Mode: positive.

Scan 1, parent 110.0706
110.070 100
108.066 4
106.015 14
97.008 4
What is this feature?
Composition C5H8N3+; not identified further. A better scan would help confirm this. Eluted at 867 s.

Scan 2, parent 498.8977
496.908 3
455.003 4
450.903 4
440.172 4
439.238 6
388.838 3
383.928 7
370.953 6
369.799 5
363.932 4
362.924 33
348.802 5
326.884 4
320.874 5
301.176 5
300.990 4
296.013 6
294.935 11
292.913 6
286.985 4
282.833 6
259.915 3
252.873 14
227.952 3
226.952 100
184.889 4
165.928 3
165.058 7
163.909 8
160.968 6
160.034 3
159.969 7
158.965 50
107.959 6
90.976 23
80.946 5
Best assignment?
Reads as inorganic or metal-containing ion. Eluted at 867 s.

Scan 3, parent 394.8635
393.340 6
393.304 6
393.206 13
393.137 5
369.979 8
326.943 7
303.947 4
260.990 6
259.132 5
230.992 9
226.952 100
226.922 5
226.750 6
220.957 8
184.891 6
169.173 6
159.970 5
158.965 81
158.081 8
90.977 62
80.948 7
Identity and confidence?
Reads as inorganic or metal-containing ion. Eluted at 867 s.

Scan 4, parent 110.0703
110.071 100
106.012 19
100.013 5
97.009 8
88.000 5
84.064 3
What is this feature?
Composition C5H8N3+; not identified further. A better scan would help confirm this. Eluted at 868 s.

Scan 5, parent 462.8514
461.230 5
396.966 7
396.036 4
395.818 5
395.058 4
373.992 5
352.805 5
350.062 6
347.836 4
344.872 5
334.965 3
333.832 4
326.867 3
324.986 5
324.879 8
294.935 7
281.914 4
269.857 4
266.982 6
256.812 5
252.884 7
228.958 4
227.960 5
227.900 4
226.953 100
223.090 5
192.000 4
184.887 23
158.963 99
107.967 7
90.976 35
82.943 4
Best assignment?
Reads as inorganic or metal-containing ion. Eluted at 868 s.

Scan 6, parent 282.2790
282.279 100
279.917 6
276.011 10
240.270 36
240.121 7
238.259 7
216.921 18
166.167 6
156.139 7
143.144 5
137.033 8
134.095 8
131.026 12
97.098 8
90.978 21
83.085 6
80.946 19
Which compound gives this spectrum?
C18H36NO+; most likely C18H35NO as [M+H]+. No structure assigned. Eluted at 868 s.

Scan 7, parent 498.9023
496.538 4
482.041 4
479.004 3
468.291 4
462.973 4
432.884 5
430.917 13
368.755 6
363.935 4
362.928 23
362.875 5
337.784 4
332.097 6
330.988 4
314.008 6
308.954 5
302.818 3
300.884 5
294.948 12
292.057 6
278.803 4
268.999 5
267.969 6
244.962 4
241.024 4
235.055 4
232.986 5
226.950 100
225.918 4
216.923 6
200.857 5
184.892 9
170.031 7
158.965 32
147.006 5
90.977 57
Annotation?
Reads as inorganic or metal-containing ion. Eluted at 869 s.

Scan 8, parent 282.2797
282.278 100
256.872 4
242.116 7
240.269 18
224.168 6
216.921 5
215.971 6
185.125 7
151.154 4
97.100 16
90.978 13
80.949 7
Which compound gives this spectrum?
C18H36NO+; most likely C18H35NO as [M+H]+. No structure assigned. Eluted at 869 s.

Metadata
Species: Citrus sinensis
Acquired on: maXis 4G
Preparation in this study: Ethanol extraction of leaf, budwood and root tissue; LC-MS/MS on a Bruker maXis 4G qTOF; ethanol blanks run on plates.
This injection: setting: orchard grove; extract: ethanol; disease rating: 3; material: Budwood; strain: Ruby Red scion; genotype: rootstock 897 (Cleo x Flying Dragon Trifoliate); health: Non-Survivor
Data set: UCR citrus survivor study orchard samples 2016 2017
